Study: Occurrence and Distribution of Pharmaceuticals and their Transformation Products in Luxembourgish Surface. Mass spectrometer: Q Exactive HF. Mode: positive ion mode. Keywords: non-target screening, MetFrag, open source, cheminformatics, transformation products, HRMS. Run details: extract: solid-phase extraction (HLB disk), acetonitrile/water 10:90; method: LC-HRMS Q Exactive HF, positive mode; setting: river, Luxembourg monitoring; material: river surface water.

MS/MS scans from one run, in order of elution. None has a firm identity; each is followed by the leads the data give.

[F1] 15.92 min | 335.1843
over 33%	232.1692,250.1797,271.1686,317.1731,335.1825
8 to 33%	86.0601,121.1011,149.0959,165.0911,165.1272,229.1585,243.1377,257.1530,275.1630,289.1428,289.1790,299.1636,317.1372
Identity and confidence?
Likely calcium adduct ion: CaC13H31N2O5+. Confidence 0.58.

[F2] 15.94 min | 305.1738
over 33%	287.1623,305.1733 [precursor]
8 to 33%	161.0962 [C11H13O+],193.0858 [C11H13O3+],205.1220 [C13H17O2+],227.1429 [C16H19O+ (loss of C2H6O3)],241.1581 [C17H21O+ (loss of CH2O2 + H2O)],245.1531 [C16H21O2+ (loss of C2H4O2)],247.1323 [C15H19O3+ (loss of C3H6O)],259.1321 [C16H19O3+ (loss of C2H6O)],259.1687 [C17H23O2+ (loss of CH2O2)],261.1469,269.1534 [C18H21O2+ (loss of 2 H2O)],287.1267,287.1987
up to 8%	107.0855 [C8H11+],149.0961 [C10H13O+],175.1118 [C12H15O+]
Identity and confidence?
Ion formula C18H25O4+; adduct and structure open. Confidence 1.00.

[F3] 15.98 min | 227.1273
over 33%	121.0647 [C8H9O+]
8 to 33%	89.0597 [C4H9O2+],90.9766,93.0699 [C7H9+],95.0854 [C7H11+],121.1011 [C9H13+],157.1010,165.0911 [C10H13O2+ (loss of C2H6O2)],167.1066 [C10H15O2+ (loss of C2H4O2)],171.1171,185.0958,185.1325,199.1116,209.0960,209.1172 [C12H17O3+ (loss of H2O)],209.1534,209.1652,227.1264 [precursor]
Best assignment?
[M+H]+ of C12H18O4; best candidate, uncertain: 2-[2-(2-phenoxyethoxy)ethoxy]ethanol, OCCOCCOCCOc1ccccc1. Confidence 0.57.
Structure candidates for C12H18O4 [M+H]+, most likely first: 2-[2-(2-phenoxyethoxy)ethoxy]ethanol, OCCOCCOCCOc1ccccc1 57% | 2-[1-(2-phenoxyethoxy)ethoxy]ethanol, CC(OCCO)OCCOc1ccccc1 5% | not listed 38%
